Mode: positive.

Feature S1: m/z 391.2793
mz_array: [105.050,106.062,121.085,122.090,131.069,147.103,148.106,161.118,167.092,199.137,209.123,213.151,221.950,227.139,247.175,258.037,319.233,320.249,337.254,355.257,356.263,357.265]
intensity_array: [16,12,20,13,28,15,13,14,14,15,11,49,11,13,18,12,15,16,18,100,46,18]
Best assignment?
Neutral losses: 2 H2O to 355.257. Small ions: 161.118 C8H17O3+. Retention 4.6 min.

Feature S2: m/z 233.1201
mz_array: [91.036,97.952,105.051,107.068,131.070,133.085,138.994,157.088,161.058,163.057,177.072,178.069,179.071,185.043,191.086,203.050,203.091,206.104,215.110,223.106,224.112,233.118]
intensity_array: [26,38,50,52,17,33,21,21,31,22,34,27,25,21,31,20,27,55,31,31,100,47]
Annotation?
Neutral losses: H2O to 215.110. Retention 4.6 min.

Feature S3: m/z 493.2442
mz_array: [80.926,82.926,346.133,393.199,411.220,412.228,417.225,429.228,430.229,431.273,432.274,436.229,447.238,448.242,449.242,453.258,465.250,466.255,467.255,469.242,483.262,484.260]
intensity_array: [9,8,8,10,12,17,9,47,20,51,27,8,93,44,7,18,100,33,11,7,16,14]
ann: [null,null,"C24H16N3+ loss of C3H17NO5",null,"C26H27N4O+ loss of CH6O4",null,null,"C26H29N4O2+ loss of CH2O2 + H2O",null,null,null,null,"C26H31N4O3+ loss of CH2O2",null,null,null,"C26H33N4O4+ loss of CO",null,null,null,null,null]
Annotation?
Tentative composition C27H33N4O5+. A better scan would help confirm this. Retention 4.7 min.

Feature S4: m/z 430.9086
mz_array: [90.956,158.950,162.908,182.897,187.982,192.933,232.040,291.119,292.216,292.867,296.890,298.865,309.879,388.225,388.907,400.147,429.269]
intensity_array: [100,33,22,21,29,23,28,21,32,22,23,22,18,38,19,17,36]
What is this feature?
Reads as inorganic or metal-containing ion. Retention 4.9 min.

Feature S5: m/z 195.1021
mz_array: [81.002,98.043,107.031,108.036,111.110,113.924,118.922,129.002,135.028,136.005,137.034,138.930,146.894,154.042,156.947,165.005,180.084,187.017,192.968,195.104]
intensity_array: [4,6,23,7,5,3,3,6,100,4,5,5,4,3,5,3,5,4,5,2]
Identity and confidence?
Tentative composition C11H15O3+. A better scan would help confirm this. Much of the strong signal is not assigned to this ion. Retention 5.1 min.

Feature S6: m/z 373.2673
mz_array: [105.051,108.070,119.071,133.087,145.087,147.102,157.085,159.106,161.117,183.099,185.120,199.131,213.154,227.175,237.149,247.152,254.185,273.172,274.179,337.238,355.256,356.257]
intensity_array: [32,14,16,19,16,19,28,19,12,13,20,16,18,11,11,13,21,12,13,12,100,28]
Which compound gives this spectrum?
Tentative composition C19H37N2O5+. A better scan would help confirm this. Retention 5.4 min.

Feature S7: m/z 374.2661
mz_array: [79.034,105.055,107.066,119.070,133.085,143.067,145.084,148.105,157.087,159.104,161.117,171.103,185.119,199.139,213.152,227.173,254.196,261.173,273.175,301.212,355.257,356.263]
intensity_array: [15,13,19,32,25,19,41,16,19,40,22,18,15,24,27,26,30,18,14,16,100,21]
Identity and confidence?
Small ions: 119.070 C5H11O3+, 105.055 C4H9O3+. Retention 5.5 min.

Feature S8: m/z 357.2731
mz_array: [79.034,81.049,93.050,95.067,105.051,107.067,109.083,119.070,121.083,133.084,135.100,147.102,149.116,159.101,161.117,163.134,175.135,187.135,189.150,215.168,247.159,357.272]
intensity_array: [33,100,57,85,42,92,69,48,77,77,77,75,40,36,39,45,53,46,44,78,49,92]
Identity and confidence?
Small ions: 163.134 C8H19O3+, 147.102 C7H15O3+, 119.070 C5H11O3+. Retention 5.6 min.

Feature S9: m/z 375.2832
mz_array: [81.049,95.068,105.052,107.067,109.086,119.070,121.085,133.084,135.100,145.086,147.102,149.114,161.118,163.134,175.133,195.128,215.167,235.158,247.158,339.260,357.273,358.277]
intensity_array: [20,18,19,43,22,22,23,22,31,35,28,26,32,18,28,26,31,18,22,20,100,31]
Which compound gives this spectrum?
Neutral losses: H2O to 357.273. Small ions: 161.118 C8H17O3+, 147.102 C7H15O3+, 119.070 C5H11O3+. Retention 5.6 min.

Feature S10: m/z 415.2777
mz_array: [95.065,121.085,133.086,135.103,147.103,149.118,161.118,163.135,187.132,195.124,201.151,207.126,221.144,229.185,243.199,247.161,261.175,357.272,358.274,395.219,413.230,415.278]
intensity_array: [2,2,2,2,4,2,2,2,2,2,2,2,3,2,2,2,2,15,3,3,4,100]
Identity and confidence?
Small ions: 149.118 C7H17O3+, 133.086 C6H13O3+, 121.085 C5H13O3+. Retention 5.7 min.

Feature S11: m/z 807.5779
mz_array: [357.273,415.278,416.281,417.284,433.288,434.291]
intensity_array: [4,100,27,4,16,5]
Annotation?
Ion formula C48H80NaO8+; adduct and structure open. A better scan would help confirm this. Much of the strong signal is not assigned to this ion. Retention 5.7 min.

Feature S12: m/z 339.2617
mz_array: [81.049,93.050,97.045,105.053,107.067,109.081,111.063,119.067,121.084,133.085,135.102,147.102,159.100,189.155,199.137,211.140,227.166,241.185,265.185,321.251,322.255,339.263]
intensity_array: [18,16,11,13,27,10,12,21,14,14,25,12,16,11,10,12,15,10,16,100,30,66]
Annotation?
Neutral losses: H2O to 321.251. Small ions: 147.102 C7H15O3+, 135.102 C6H15O3+. Retention 5.7 min.

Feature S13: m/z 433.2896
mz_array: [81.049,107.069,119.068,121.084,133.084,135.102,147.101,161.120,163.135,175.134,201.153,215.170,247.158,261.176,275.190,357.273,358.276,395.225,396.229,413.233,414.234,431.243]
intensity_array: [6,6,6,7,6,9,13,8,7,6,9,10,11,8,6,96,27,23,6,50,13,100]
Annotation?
Small ions: 135.102 C6H15O3+, 107.069 C4H11O3+. Retention 5.7 min.

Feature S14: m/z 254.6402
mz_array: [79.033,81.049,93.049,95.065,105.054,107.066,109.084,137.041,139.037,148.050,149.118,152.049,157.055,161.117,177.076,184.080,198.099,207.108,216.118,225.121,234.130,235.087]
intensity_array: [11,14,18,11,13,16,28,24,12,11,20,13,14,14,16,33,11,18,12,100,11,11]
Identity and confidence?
No annotation. Retention 5.8 min.

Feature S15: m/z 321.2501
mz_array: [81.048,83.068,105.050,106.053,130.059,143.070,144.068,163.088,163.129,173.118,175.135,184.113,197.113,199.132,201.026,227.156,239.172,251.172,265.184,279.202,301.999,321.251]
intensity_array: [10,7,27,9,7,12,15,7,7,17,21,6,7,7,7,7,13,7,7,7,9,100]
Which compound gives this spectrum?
Neutral losses: C3H6 to 279.202. Retention 5.8 min.

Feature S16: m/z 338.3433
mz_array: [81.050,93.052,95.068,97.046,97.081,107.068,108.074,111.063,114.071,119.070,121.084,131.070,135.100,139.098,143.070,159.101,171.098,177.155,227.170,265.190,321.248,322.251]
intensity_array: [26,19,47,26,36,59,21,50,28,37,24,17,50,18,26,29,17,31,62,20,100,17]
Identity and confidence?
Tentative composition C22H44NO+. A better scan would help confirm this. Much of the strong signal is not assigned to this ion. Retention 5.8 min.

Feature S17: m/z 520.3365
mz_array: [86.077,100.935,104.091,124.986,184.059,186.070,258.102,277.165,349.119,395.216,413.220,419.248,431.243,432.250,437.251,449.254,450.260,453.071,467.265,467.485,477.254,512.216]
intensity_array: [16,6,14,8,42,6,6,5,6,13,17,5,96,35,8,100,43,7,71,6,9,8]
ann: [null,null,null,null,null,null,null,null,null,null,null,null,"C21H38NO6P+•","C21H39NO6P+ loss of C5H12O",null,null,null,null,null,null,null,null]
What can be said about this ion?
Tentatively the lipid LPC 18:2 (C26H50NO7P, [M+H]+). A better scan would help confirm this. Retention 5.8 min.

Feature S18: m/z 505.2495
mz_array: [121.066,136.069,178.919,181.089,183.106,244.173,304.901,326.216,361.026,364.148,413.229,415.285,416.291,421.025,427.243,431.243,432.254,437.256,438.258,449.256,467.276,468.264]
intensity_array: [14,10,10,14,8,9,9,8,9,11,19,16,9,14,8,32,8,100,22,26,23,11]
ann: [null,null,null,"C7H17O3S+",null,"C13H26NOS+",null,"C18H32NO2S+ loss of C7H5N3O3",null,"C23H24O2S+•","C23H31N3O4+•","C24H37N3O3+•",null,null,null,null,null,null,null,"C23H37N4O3S+ loss of C2O2",null,null]
Best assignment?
[M+H]+ of C25H36N4O5S; best candidate, uncertain: Velusetrag, CC(C)n1c(=O)c(C(=O)NC2CC3CCC(C2)N3CC(O)CN(C)S(C)(=O)=O)cc2ccccc21. A better scan would help confirm this. Retention 5.8 min.
Ranked candidates for C25H36N4O5S [M+H]+: Velusetrag, CC(C)n1c(=O)c(C(=O)NC2CC3CCC(C2)N3CC(O)CN(C)S(C)(=O)=O)cc2ccccc21 0.64; other 0.36

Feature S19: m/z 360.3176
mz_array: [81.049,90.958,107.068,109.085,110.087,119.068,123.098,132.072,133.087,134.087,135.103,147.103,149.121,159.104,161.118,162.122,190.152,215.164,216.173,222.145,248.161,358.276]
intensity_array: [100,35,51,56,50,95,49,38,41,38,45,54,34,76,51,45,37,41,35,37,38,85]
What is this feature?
No annotation. Retention 5.9 min.

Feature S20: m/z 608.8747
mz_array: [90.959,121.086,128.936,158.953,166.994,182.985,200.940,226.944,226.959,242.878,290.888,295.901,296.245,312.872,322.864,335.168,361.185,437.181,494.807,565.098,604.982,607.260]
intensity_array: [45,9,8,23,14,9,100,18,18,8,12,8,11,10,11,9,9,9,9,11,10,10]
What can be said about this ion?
Reads as inorganic or metal-containing ion. A better scan would help confirm this. Retention 6.2 min.

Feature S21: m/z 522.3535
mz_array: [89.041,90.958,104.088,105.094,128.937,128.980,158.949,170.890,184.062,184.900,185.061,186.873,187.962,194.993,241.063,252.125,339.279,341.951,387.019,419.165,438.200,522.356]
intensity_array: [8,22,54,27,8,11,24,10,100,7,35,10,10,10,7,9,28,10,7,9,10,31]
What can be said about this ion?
Tentative composition C26H53NO7P+. A better scan would help confirm this. Retention 6.2 min.

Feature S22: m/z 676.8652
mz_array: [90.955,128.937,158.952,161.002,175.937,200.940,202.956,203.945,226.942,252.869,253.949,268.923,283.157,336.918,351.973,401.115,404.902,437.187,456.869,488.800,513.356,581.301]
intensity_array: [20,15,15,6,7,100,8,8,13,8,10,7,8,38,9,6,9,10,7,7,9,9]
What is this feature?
Reads as inorganic or metal-containing ion. Retention 6.3 min.

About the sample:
Instrument: maXis
Sample: run type: medium control; strain: Prevotella nigrescens F0103; time: 72 h anaerobic incubation; extract: methanol; method: polar C18 reverse phase, positive ESI, maXis Q-ToF; medium: reinforced clostridial medium with bile salts
Study: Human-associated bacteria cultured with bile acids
